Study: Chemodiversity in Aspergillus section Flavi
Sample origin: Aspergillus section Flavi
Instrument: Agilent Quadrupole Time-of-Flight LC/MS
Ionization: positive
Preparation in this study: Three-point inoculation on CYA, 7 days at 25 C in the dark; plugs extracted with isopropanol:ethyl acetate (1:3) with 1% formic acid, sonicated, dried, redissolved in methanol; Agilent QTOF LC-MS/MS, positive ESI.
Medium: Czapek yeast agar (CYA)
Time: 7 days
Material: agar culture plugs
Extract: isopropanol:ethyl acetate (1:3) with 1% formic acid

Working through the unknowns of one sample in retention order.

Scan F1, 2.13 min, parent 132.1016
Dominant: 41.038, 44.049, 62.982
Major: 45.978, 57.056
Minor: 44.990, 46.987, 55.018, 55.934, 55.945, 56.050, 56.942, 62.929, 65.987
Precursor loses C3H9NO2 to 41.038. [M+H]+ of C6H13NO2; a weak lead is Leucine, CC(C)CC(N)C(=O)O or something close to it. Class: Carboxylic acids and derivatives. Confidence 0.63.
Structure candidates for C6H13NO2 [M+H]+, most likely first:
Leucine, CC(C)CC(N)C(=O)O: 0.63
Isoleucine, CCC(C)C(N)C(=O)O: 0.05
not listed: 0.32

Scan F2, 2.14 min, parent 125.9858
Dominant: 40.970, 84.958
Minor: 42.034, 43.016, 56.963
Reads as inorganic or metal-containing ion. Confidence 0.80.

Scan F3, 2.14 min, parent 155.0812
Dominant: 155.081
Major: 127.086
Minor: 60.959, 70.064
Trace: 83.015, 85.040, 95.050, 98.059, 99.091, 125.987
Precursor loses CO to 127.086. Likely Cyclo-prolylglycine, O=C1NCC(=O)N2CCCC12 or a close isomer (C7H10N2O2, [M+H]+). Confidence 0.88.
Structure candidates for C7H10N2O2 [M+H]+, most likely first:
Cyclo-prolylglycine, O=C1NCC(=O)N2CCCC12: 0.88
not listed: 0.12

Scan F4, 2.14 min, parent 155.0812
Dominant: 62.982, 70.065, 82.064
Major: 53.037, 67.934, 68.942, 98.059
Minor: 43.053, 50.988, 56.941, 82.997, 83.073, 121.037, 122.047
Ion C7H11N2O2+, likely [M+H]+ of C7H10N2O2; structure open. Confidence 0.81.
Structure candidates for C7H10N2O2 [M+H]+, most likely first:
Cyclo-prolylglycine, O=C1NCC(=O)N2CCCC12: 0.26
3-propan-2-ylidenepiperazine-2,5-dione, CC(C)=C1NC(=O)CNC1=O: 0.06
not listed: 0.68

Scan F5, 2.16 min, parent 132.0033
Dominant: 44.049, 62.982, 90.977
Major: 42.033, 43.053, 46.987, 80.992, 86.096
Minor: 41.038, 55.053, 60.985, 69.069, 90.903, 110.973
Likely salt cluster ion: C3H4NO2Na2+. Confidence 0.97.

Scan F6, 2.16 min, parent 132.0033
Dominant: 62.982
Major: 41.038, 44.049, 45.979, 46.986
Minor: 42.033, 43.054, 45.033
Reads as inorganic or metal-containing ion. Confidence 0.80.

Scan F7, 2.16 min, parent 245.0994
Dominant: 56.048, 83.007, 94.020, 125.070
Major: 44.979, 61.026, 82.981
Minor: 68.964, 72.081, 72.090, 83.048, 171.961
Precursor loses C6H10O5 to 83.048. By mass alone: 72.081 C4H10N+, 56.048 C3H6N+.

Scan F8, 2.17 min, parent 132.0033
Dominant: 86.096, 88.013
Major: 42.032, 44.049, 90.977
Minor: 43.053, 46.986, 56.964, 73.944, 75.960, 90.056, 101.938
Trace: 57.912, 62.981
Likely salt cluster ion: C3H4NO2Na2+. A better scan would help confirm this. Confidence 0.95.

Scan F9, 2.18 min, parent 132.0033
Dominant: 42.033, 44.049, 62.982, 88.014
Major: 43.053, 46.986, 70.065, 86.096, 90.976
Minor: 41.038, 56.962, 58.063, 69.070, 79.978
Likely salt cluster ion: C3H4NO2Na2+. Confidence 0.97.

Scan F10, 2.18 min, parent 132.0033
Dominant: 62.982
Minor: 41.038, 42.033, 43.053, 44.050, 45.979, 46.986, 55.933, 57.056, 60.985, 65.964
Reads as inorganic or metal-containing ion. Confidence 0.80.

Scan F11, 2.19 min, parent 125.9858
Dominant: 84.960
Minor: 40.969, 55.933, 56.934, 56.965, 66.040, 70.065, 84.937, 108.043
Reads as inorganic or metal-containing ion. Confidence 0.80.

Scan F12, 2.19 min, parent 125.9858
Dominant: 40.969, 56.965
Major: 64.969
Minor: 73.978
Reads as inorganic or metal-containing ion. A better scan would help confirm this. Confidence 0.57.

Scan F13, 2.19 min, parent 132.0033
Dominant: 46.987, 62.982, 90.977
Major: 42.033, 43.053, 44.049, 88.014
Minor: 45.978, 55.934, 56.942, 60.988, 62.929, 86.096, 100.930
Likely salt cluster ion: C3H4NO2Na2+. Confidence 0.97.

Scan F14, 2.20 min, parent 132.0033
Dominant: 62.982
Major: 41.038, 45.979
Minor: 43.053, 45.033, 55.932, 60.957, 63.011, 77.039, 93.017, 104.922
Reads as inorganic or metal-containing ion. Confidence 0.80.

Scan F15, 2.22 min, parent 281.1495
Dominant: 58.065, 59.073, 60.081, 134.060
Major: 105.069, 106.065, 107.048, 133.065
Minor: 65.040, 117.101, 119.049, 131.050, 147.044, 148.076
Tentative composition C14H21N2O4+. Confidence 0.78.
Structure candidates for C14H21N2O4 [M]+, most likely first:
C[N+](C)(C)CC(=O)NC(Cc1ccc(O)cc1)C(=O)O: 0.12
not listed: 0.88

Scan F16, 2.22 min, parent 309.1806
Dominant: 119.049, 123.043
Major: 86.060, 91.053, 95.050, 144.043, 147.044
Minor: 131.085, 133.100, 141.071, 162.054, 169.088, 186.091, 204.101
Ion C16H25N2O4+, likely [M]+ of C16H25N2O4; structure open. A better scan would help confirm this. Confidence 0.89.
Structure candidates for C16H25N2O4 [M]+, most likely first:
C[N+](C)(C)CCCC(=O)NC(Cc1ccc(O)cc1)C(=O)O (in silico): 0.21
not listed: 0.79

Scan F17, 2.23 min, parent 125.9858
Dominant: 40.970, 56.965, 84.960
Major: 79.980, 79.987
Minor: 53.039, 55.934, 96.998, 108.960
Reads as inorganic or metal-containing ion. Confidence 0.80.

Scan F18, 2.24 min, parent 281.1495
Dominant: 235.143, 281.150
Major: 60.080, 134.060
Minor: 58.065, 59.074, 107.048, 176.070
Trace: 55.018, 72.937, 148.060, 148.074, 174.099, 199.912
Precursor loses CH2O2 to 235.143. Tentative composition C14H21N2O4+. A better scan would help confirm this. Confidence 0.76.

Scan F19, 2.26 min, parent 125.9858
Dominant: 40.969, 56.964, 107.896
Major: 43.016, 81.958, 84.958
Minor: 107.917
Likely calcium adduct ion: CaC3H4NO2+. Confidence 0.72.

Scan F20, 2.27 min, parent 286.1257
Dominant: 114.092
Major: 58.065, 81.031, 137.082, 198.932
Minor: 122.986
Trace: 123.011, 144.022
Ion C11H21NNaO6+, likely [M+Na]+ of C11H21NO6; structure open. Class: Organooxygen compounds. This ion alone may not settle the call. Confidence 0.87.

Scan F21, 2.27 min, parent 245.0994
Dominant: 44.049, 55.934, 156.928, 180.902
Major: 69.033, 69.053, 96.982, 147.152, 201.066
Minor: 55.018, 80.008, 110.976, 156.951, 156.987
By mass alone: 55.018 C3H3O+, 44.049 C2H6N+.

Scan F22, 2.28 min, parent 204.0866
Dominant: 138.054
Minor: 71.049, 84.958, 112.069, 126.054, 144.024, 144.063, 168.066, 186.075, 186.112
Precursor loses H2O to 186.075, 2 H2O to 168.066. Ion C8H14NO5+, likely [M+H]+ of C8H13NO5; structure open. Confidence 0.88.

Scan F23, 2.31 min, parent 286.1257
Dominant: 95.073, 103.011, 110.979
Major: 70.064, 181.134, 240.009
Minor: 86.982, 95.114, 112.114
Composition C11H21NNaO6+; not identified further. This ion alone may not settle the call. Some main peaks are unassigned, so the spectrum may be mixed.

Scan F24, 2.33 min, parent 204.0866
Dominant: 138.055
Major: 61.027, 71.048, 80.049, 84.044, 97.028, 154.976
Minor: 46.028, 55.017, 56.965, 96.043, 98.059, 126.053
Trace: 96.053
Likely N-acetylglucosamine, CC(=O)NC1C(O)OC(CO)C(O)C1O (C8H15NO6, [M+H-H2O]+). Confidence 0.83.
Structure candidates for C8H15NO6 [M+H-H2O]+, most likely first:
N-acetylglucosamine, CC(=O)NC1C(O)OC(CO)C(O)C1O: 0.83
not listed: 0.17

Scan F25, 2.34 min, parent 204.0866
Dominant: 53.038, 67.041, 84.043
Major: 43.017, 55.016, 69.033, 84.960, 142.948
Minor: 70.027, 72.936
Ion C8H14NO5+, likely [M+H]+ of C8H13NO5; structure open. Confidence 0.83.
Structure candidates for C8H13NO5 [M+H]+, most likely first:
CC(=O)NC1=CC(O)C(CO)OC1O: 0.08
CC(=O)NC1C2OCC(O2)C(O)C1O: 0.04
CC1=NC2C(O1)OC(CO)C(O)C2O: 0.04
OCC1OC2OCC=NC2C(O)C1O: 0.04
not listed: 0.80

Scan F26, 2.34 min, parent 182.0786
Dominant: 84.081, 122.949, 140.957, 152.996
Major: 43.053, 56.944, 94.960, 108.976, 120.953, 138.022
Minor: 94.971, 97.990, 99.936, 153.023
Tentative composition C7H13NNaO3+. A better scan would help confirm this. Some main peaks are unassigned, so the spectrum may be mixed.

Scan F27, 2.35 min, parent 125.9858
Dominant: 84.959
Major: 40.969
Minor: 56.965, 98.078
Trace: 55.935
Reads as inorganic or metal-containing ion. Confidence 0.80.

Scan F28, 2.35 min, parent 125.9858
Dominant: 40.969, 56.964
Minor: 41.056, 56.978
Reads as inorganic or metal-containing ion. A better scan would help confirm this. Confidence 0.60.

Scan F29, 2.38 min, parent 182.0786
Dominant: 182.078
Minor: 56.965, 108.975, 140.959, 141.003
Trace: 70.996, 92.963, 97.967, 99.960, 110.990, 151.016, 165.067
Tentative composition C7H13NNaO3+. A better scan would help confirm this.
